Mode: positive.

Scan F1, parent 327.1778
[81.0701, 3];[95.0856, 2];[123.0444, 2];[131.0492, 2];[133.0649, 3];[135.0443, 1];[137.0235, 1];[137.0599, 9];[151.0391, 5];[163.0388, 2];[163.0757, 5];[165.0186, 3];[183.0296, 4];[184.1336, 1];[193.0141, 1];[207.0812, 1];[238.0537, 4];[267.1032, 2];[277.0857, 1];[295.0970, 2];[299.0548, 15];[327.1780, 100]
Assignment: Fragments with one fitting formula: 123.0444 C7H7O2+, 95.0856 C7H11+, 81.0701 C6H9+. No formula scored well. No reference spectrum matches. tR 8.6 min.

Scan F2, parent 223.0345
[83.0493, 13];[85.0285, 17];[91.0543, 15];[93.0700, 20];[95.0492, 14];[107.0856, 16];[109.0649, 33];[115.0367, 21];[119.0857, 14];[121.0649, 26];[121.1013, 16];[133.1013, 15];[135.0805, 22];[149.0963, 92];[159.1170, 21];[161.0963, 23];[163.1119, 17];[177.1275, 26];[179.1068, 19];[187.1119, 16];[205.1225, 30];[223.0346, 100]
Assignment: Tentative composition C5H13NaO6P+. This scan alone may not settle the call. Some main peaks are unassigned, so the spectrum may be mixed. tR 8.7 min.

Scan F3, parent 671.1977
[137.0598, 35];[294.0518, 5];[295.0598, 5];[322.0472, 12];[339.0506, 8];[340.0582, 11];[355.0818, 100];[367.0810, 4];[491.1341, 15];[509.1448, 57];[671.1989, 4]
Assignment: Neutral losses: C6H10O5 to 509.1448, C6H12O6 to 491.1341. Ion C33H35O15+, likely [M+H]+ of C33H34O15; structure open. tR 8.7 min.

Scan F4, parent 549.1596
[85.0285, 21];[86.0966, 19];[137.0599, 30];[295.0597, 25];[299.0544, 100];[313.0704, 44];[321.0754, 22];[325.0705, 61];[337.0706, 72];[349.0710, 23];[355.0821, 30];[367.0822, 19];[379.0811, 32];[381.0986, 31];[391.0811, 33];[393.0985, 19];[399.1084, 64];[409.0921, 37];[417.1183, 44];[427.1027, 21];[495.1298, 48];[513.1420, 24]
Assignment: Neutral losses: 3 H2O to 495.1298, C5H8O4 to 417.1183. Fragments with one fitting formula: 86.0966 C5H12N+, 85.0285 C4H5O2+. Commonly read as 86.0966 (leucine or isoleucine immonium), though other structures fit. No formula scored well. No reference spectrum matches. tR 8.7 min.

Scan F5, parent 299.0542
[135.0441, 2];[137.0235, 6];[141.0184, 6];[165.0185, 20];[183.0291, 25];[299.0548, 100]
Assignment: Tentative composition C16H11O6+. May be an in-source fragment. tR 8.8 min.

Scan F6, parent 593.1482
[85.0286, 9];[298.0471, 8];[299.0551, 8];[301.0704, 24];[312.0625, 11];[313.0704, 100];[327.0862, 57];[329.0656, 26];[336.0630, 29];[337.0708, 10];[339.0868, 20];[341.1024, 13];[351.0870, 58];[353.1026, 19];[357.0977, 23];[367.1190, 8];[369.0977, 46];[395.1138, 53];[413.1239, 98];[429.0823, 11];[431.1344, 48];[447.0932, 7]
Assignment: Ion C27H29O15+, likely [M+H]+ of C27H28O15; structure open. This scan alone may not settle the call. tR 8.8 min.

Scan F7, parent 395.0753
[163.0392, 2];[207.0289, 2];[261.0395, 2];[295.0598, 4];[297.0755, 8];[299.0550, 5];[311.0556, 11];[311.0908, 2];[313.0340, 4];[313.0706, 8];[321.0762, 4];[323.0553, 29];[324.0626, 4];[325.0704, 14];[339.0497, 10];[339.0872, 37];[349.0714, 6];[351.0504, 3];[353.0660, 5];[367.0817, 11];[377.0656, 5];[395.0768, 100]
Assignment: Neutral losses: H2O to 377.0656, CO to 367.0817, C2H2O to 353.0660, CH2O2 to 349.0714. Tentative composition C21H15O8+. May be an in-source fragment. tR 8.8 min.

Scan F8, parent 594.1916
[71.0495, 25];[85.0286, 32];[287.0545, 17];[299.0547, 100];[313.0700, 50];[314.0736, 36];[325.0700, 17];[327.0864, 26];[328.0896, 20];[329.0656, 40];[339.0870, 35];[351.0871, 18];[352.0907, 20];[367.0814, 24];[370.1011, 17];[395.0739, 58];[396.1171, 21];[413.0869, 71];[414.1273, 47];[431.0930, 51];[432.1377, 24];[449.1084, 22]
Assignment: Neutral losses: C6H10O5 to 432.1377, C6H12O6 to 414.1273. Ion C28H33O14+, likely [M+H]+ of C28H32O14; structure open. What was isolated is the M+1 isotope of that ion. tR 8.8 min.

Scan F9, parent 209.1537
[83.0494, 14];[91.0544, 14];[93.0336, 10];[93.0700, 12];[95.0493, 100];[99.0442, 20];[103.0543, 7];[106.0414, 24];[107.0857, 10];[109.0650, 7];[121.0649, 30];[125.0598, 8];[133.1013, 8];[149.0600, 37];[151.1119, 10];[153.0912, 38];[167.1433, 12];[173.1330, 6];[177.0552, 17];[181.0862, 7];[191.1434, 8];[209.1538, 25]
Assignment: Neutral losses: C2H2O to 167.1433, C4H8 to 153.0912. Ion C13H21O2+, likely [M+H]+ of C13H20O2; structure open. tR 8.9 min.

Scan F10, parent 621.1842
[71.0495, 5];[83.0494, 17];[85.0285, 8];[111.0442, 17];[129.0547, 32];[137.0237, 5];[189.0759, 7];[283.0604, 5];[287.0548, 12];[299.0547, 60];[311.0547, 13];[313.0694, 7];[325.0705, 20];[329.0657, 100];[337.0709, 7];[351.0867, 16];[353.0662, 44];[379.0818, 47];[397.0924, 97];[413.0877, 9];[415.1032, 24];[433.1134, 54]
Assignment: [M+H]+ of C29H32O15; a weak lead is CC(=O)OC1C(OC2C(c3c(O)cc4oc(-c5ccc(O)cc5)cc(=O)c4c3O)OC(CO)C(O)C2O)OC(C)C(O)C1O or something close to it. tR 8.9 min.

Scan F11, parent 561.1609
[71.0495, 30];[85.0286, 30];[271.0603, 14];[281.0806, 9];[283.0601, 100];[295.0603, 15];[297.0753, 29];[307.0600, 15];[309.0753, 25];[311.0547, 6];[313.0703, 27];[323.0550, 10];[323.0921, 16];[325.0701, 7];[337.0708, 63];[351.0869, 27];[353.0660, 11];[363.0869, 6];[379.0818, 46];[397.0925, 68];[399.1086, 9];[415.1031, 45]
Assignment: Neutral losses: C6H10O4 to 415.1031. Likely cassiaoccidentalin A, CC1OC(c2c(O)cc3oc(-c4ccc(O)cc4)cc(=O)c3c2O)C(OC2OC(C)C(O)C(O)C2O)C(=O)C1O or a close isomer (C27H28O13, [M+H]+). tR 9.0 min.
Possible structures for C27H28O13 [M+H]+ (probability): cassiaoccidentalin A, CC1OC(c2c(O)cc3oc(-c4ccc(O)cc4)cc(=O)c3c2O)C(OC2OC(C)C(O)C(O)C2O)C(=O)C1O: 0.16 | CC1OC(c2c(O)cc(O)c3c(=O)cc(-c4ccc(O)cc4)oc23)C(OC2OC(C)C(O)C(O)C2O)C(=O)C1O: 0.04 | other: 0.80

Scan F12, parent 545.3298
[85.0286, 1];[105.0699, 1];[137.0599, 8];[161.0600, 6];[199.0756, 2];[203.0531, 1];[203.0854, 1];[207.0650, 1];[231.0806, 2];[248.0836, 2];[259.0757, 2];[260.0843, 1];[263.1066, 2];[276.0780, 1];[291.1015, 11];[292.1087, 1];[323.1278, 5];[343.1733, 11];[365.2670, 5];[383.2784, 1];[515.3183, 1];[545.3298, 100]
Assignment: Neutral losses: C6H12O6 to 365.2670. Fragments with one fitting formula: 105.0699 C8H9+, 85.0286 C4H5O2+. Candidate ion formulas, none certain: C26H50NaO10+ (score 0.12, explains 93%). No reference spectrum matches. tR 9.0 min.

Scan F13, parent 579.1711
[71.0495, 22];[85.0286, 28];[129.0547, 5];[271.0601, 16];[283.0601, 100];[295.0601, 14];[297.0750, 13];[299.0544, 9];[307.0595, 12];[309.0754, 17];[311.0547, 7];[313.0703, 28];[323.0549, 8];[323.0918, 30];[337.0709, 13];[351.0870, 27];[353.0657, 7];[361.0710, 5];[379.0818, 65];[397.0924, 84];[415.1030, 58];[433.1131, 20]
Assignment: Neutral losses: C6H10O4 to 433.1131. [M+H]+ of C27H30O14; a weak lead is isovitexin 2''-O-rhamnoside, CC1OC(OC2C(c3c(O)cc4oc(-c5ccc(O)cc5)cc(=O)c4c3O)OC(CO)C(O)C2O)C(O)C(O)C1O or something close to it. tR 9.0 min.

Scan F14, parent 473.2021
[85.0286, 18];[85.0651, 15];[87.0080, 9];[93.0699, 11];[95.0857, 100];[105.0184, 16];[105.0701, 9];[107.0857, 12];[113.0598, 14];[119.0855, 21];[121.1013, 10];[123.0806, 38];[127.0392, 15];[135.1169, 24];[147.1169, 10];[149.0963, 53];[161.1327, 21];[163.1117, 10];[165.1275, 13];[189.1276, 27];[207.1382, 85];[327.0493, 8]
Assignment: Neutral losses: C12H20O10 to 149.0963. Ion C22H33O11+, likely [M+H]+ of C22H32O11; structure open. tR 9.0 min.

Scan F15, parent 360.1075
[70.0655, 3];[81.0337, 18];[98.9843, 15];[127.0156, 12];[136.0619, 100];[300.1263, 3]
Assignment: [M+H]+ of C12H18N5O6P; a weak lead is CCOP(=O)(O)OCC1OC(n2cnc3c(N)ncnc32)CC1O or something close to it. tR 9.1 min.
Possible structures for C12H18N5O6P [M+H]+ (probability): CCOP(=O)(O)OCC1OC(n2cnc3c(N)ncnc32)CC1O: 0.23 | CCOP(=O)(O)OC1CC(n2cnc3c(N)ncnc32)OC1CO: 0.15 | other: 0.62

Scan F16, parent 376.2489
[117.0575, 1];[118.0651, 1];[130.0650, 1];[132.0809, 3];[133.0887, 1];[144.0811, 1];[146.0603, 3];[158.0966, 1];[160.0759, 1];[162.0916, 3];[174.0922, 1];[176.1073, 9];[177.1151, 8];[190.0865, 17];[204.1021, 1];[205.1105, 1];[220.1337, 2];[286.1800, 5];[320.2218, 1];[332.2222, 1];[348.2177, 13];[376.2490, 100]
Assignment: Neutral losses: C2H4 to 348.2177. Ion C22H34NO4+, likely [M+H]+ of C22H33NO4; structure open. This scan alone may not settle the call. tR 9.1 min.

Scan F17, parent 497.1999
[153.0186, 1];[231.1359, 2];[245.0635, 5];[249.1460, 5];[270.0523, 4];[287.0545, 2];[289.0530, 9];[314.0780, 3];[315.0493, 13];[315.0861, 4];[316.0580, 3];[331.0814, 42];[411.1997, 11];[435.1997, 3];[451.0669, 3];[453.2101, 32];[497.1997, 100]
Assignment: Neutral losses: CO2 to 453.2101, C3H2O3 to 411.1997. Tentative composition C22H34NaO11+. tR 9.2 min.

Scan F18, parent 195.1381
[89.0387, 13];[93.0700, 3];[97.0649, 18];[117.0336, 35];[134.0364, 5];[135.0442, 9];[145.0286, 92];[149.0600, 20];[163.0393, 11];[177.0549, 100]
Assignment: Ion formula C12H19O2+; adduct and structure open. This ion alone may not settle the call. Some main peaks are unassigned, so the spectrum may be mixed. tR 9.2 min.

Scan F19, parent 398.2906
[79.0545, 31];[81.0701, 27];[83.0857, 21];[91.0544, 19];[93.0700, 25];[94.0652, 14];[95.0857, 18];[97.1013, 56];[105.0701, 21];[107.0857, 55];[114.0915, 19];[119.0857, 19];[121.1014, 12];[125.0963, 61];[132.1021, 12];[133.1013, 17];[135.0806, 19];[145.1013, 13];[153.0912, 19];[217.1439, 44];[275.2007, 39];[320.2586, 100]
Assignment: Tentative composition C22H40NO5+. tR 9.2 min.

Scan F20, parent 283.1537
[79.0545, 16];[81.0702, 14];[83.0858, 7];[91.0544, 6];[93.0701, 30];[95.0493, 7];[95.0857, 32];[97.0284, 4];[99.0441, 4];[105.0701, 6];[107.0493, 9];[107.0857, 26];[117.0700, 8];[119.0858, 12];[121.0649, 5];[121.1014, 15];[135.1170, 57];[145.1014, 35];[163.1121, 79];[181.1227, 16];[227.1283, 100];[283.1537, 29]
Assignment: Neutral losses: C6H10O5 to 121.1014. Ion C15H23O5+, likely [M+H]+ of C15H22O5; structure open. tR 9.2 min.

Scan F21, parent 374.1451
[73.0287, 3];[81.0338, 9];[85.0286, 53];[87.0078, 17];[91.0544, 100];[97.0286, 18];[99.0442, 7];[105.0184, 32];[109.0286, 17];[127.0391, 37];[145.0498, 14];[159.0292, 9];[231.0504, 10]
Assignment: [M+NH4]+ of C16H20O9; a weak lead is O=C(O)CC(=O)OCC1OC(OCc2ccccc2)C(O)C(O)C1O or something close to it. tR 9.2 min.
Possible structures for C16H20O9 [M+NH4]+ (probability): O=C(O)CC(=O)OCC1OC(OCc2ccccc2)C(O)C(O)C1O: 0.56 | other: 0.44

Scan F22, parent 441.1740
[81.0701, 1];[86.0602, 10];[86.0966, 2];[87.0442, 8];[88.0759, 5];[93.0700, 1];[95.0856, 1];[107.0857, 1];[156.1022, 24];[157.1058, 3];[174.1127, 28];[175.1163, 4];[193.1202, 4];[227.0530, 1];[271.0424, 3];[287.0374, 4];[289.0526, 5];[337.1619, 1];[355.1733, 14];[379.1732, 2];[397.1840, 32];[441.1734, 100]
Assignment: Neutral losses: CO2 to 397.1840, C3H2O3 to 355.1733. Ion formula C19H30NaO10+; adduct and structure open. This scan alone may not settle the call. tR 9.3 min.

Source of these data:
Organism listed for the study: Solanum lycopersicum
Mass spectrometer: Q Exactive
Study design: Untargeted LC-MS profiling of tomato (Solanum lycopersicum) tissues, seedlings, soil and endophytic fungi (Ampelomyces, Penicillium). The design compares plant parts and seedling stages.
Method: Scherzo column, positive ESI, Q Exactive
Material: soil
Extract: methanol-water (1:1)
Study: Tomato Endophyte Positive Mode
Tags: Tomato, Endophyte
MassIVE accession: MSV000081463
